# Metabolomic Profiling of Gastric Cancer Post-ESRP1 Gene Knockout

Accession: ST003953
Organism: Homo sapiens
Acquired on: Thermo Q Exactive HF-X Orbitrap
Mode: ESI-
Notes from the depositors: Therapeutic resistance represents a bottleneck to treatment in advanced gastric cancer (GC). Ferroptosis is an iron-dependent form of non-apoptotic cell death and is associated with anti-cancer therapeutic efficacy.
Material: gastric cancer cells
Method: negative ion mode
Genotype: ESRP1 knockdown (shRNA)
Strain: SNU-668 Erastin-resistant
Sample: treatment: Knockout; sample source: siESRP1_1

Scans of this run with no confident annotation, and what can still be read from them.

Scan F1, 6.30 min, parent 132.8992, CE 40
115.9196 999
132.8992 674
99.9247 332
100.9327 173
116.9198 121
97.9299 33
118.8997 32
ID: Reads as inorganic or metal-containing ion. This scan alone may not settle the call. Confidence 0.78. The spectrum may be mixed.

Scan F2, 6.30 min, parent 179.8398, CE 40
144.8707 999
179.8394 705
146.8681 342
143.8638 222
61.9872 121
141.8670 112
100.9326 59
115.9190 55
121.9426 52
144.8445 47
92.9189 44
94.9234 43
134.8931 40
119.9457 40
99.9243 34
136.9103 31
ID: Reads as inorganic or metal-containing ion. Confidence 0.80.

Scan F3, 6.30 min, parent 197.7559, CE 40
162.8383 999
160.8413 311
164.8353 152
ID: Reads as inorganic or metal-containing ion. Confidence 0.80. The spectrum may be mixed.

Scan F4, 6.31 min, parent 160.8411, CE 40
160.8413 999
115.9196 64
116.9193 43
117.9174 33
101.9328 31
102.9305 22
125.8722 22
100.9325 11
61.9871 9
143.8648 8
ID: Reads as inorganic or metal-containing ion. Confidence 0.80.

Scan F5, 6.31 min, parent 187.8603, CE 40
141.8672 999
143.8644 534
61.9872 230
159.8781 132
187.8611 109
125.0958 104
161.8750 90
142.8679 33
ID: Reads as inorganic or metal-containing ion. Confidence 0.80.

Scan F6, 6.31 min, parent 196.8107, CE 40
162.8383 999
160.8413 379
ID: Reads as inorganic or metal-containing ion. Confidence 0.80.

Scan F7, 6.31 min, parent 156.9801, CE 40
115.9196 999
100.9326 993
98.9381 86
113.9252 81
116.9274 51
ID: Reads as inorganic or metal-containing ion. Confidence 0.80.

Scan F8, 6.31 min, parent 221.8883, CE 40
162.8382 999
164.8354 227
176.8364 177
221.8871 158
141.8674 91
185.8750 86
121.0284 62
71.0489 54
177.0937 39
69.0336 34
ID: Reads as inorganic or metal-containing ion. Confidence 0.80.

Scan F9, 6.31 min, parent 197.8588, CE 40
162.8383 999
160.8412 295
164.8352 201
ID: Reads as inorganic or metal-containing ion. Confidence 0.80. The spectrum may be mixed.

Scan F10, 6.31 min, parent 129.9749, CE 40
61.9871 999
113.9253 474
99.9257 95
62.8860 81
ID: Reads as inorganic or metal-containing ion. Confidence 0.80.

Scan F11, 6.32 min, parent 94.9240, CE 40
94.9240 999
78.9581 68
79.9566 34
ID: Reads as inorganic or metal-containing ion. This scan alone may not settle the call. Confidence 0.78.

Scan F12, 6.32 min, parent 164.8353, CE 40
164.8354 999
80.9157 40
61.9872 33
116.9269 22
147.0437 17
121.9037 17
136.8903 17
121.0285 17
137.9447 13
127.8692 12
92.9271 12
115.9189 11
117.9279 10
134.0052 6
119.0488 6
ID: Reads as inorganic or metal-containing ion. Confidence 0.80.

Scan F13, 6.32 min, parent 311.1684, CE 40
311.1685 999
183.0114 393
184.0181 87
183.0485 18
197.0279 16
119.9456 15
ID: Ranked ion formulas (unconfirmed): C17H27O3S-, score 0.63. The first would be C17H28O3S as [M-H]-.

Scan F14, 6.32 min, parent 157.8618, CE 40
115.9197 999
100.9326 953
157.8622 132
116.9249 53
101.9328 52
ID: Reads as inorganic or metal-containing ion. Confidence 0.80.

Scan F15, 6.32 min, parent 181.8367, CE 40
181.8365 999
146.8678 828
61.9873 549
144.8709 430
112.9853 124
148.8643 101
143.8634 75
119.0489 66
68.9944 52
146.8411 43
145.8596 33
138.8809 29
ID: Reads as inorganic or metal-containing ion. Confidence 0.80.
